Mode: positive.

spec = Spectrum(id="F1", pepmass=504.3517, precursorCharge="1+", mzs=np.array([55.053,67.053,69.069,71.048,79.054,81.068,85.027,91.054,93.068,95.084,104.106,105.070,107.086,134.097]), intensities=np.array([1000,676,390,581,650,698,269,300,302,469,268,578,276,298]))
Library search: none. Formula: undetermined. Fragments with one fitting formula: 134.097 C9H12N+, 107.086 C8H11+, 105.070 C8H9+, 104.106 C5H14NO+, 91.054 C7H7+, 69.069 C5H9+, 55.053 C4H7+. Elutes at 3.3 min.

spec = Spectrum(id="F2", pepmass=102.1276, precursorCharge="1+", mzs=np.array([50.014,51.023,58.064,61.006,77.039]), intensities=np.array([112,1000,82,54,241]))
Ion formula C6H16N+; adduct and structure open. Elutes at 3.2 min.

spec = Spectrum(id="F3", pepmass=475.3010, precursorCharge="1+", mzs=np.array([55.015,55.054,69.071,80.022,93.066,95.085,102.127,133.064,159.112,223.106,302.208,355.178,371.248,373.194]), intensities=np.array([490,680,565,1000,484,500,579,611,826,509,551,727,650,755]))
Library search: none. Formula: undetermined. Fragments with one fitting formula: 102.127 C6H16N+, 69.071 C5H9+, 55.054 C4H7+. Elutes at 3.3 min.

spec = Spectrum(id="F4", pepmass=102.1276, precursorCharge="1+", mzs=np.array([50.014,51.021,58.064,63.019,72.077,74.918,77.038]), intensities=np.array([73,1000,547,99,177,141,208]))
Likely formula C6H15N ([M+H]+, ion C6H16N+). Elutes at 3.3 min.

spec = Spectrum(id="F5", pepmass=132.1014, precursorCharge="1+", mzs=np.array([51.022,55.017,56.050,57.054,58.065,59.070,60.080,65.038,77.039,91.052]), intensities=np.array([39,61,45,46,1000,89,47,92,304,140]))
Likely formula C6H13NO2 ([M+H]+, ion C6H14NO2+). Estimated probability 0.72. Elutes at 3.3 min.
Fragment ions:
  65.038 C5H5+ (CH9NO2 lost)
  60.080 C3H10N+ (C3H4O2 lost)
  58.065 C3H8N+ (C3H6O2 lost)
  56.050 C3H6N+ (C3H8O2 lost)
  55.017 C3H3O+ (C3H11NO lost)
Candidates, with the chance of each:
  Alanine betaine, CC(C(=O)[O-])[N+](C)(C)C as [M+H]+, p=0.32
  (2-methoxy-2-oxoethyl)-trimethylazanium, COC(=O)C[N+](C)(C)C as [M]+, p=0.07
  Beta-alanine betaine, C[N+](C)(C)CCC(=O)[O-] as [M+H]+, p=0.04
  (3-hydroxy-2-oxopropyl)-trimethylazanium, C[N+](C)(C)CC(=O)CO as [M]+, p=0.04
  not listed, p=0.53

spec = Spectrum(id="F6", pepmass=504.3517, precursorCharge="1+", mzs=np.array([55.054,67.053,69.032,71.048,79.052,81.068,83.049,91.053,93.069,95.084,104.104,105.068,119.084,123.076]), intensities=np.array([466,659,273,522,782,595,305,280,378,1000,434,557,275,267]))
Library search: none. Formula: undetermined. Fragments with one fitting formula: 55.054 C4H7+. Elutes at 3.3 min.

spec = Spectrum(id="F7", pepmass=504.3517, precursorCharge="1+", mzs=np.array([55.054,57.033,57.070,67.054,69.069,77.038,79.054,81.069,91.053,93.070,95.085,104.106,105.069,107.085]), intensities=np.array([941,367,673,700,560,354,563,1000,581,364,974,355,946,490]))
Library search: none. Tentative formulas, best first: C26H50NO8+ 0.52. Assuming C26H50NO8+: fragments: 107.085 C8H11+, 105.069 C8H9+, 104.106 C5H14NO+, 95.085 C7H11+, 93.070 C7H9+, 91.053 C7H7+, 81.069 C6H9+, 79.054 C6H7+, 77.038 C6H5+, 69.069 C5H9+, 67.054 C5H7+, 57.070 C4H9+, 57.033 C3H5O+, 55.054 C4H7+. Elutes at 3.3 min.

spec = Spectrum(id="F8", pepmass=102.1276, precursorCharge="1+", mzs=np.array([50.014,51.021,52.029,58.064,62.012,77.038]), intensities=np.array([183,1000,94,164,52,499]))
Likely formula C6H15N ([M+H]+, ion C6H16N+). Elutes at 3.3 min.

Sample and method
Species named by the depositors: Marine sponges, algae and tunicates
Preparation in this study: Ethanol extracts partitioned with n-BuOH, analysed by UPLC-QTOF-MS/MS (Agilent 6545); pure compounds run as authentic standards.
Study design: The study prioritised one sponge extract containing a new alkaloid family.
Sample: method: UPLC-QTOF MS/MS, Agilent 6545; extract: n-BuOH partition of EtOH extract; material: marine sponge n-BuOH extract
Study: Marine Specimens Lab
